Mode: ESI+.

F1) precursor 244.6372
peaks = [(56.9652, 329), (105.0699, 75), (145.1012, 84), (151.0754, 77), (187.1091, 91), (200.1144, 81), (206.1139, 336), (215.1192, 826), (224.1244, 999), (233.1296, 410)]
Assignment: Unknown. Eluted at 4.0 min.

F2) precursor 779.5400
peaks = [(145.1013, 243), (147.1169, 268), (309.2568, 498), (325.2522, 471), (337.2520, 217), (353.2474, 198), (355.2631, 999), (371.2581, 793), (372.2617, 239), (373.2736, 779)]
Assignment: By mass alone: 147.1169 C11H15+, 145.1013 C11H13+. Eluted at 4.9 min.

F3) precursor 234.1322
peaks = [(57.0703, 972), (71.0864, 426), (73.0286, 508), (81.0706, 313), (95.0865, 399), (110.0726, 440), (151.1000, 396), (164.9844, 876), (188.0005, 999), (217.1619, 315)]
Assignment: By mass alone: 73.0286 C3H5O2+, 71.0864 C5H11+, 57.0703 C4H9+. Eluted at 5.7 min.

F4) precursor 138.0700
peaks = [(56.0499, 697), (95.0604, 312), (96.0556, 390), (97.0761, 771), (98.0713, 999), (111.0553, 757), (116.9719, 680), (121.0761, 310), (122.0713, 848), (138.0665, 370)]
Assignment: Unassigned. Eluted at 7.6 min.

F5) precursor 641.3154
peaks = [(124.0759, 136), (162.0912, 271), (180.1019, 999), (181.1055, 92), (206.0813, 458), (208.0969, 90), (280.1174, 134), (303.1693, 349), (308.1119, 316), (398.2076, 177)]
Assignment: Ion formula probably C33H45N4O9+. Another ion of the same compound would help confirm this. (p = 0.58). Eluted at 3.8 min.

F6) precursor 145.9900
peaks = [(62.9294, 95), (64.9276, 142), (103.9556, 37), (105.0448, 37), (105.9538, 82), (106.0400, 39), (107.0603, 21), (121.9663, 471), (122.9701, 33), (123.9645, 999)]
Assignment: Likely inorganic or metal-containing ion. (p = 0.80). Eluted at 7.4 min.

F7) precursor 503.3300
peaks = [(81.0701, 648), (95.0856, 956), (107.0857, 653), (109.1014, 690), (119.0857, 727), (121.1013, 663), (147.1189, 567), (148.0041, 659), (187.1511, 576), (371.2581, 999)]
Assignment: By mass alone: 119.0857 C9H11+, 109.1014 C8H13+, 95.0856 C7H11+. Formula candidates: C29H47N2O3S+, score 0.29. Eluted at 4.7 min.

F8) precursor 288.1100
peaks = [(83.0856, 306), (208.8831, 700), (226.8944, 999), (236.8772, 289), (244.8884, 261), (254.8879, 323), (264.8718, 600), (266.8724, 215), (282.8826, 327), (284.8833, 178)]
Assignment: By mass alone: 83.0856 C6H11+. Eluted at 7.8 min.

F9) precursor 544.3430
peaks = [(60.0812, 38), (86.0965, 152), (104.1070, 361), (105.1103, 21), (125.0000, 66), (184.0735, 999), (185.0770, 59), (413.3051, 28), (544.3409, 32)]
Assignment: Main product ions: 184.0735 C5H15NO4P+, 104.1070 C5H14NO+, 86.0965 C5H12N+. Tentatively the lipid LPC 20:4 (C28H50NO7P, [M+H]+). (p = 0.61). Eluted at 5.1 min.

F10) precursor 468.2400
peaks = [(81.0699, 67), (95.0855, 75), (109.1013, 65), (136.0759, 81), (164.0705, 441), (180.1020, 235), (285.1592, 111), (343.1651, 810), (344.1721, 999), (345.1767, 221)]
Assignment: By mass alone: 109.1013 C8H13+, 95.0855 C7H11+, 81.0699 C6H9+. Eluted at 4.6 min.

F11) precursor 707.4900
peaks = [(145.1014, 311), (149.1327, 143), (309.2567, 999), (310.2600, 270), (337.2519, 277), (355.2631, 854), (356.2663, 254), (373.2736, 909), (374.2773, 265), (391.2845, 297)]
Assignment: By mass alone: 149.1327 C11H17+, 145.1014 C11H13+. Eluted at 4.8 min.

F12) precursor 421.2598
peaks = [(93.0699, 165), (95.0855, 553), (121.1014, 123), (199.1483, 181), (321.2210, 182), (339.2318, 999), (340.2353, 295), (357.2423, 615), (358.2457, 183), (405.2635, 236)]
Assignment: Neutral losses: CH2O2 + H2O to 357.2423. Main product ions: 357.2423 C23H33O3+, 339.2318 C23H31O2+, 95.0855 C7H11+. C24H37O6+; most likely C24H36O6 as [M+H]+. No structure assigned. (p = 0.87). Eluted at 4.5 min.

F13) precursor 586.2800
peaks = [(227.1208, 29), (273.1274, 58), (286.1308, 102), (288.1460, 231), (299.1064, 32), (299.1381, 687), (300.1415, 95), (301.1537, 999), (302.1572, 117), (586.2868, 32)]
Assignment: Not annotated. Eluted at 6.1 min.

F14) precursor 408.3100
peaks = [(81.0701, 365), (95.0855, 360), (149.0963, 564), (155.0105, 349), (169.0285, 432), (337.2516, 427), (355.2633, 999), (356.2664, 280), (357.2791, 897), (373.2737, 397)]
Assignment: Neutral losses: H2O + NH3 to 373.2737. Fragments: 355.2633 C24H35O2+, 149.0963 C10H13O+. Ion formula C24H42NO4+; adduct and structure open. Class: Steroids and steroid derivatives. (p = 1.00). Eluted at 5.3 min.
Ranked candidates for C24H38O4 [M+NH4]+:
  3a,7k-chenodeoxy-cholic-acid, CC(CCC(=O)O)C1CCC2C3C(=O)CC4CC(O)CCC4(C)C3CCC12C 0.25
  12alpha-hydroxy-3-oxo-5beta-cholan-24-oate, CC(CCC(=O)O)C1CCC2C3CCC4CC(=O)CCC4(C)C3CC(O)C12C 0.16
  CC(CCC(=O)O)C1CCC2C3CC(=O)C4CC(O)CCC4(C)C3CCC12C 0.10
  1alpha-Hydroxy-3-oxo-5beta-cholan-24-oic Acid, CC(CCC(=O)O)C1CCC2C3CCC4CC(=O)CC(O)C4(C)C3CCC12C 0.04
  something else 0.45

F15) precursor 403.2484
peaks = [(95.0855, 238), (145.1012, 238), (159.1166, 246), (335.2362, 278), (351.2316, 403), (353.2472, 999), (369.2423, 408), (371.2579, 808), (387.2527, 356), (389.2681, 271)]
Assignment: Formula candidates: C24H35O5+, score 0.57. The first would be C24H34O5 as [M+H]+. Under C24H35O5+: fragment formulas: 159.1166 C12H15+, 145.1012 C11H13+. Eluted at 3.8 min.

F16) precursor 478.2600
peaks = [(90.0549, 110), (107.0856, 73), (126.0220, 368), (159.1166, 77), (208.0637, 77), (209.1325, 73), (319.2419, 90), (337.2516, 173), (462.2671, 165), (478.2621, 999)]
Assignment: [M+H-2H2O]+ of C26H43NO7S; probably CC(CCC(=O)NCCS(=O)(=O)O)C1CCC2C3C(O)CC4CC(=O)CCC4(C)C3CC(O)C12C or a near isomer. Class: Steroids and steroid derivatives. A better scan would help confirm this. (p = 0.75). Eluted at 3.7 min.

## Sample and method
Sample origin: Mus musculus
Acquired on: Q Exactive
Preparation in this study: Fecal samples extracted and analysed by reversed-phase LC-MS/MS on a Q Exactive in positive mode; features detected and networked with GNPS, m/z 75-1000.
Health: healthy
Time: age 13 weeks
Treatment: air (control)
Medium: high-fat diet
Material: feces
Method: RPLC positive mode Q Exactive
Genotype: Ldlr knockout
Data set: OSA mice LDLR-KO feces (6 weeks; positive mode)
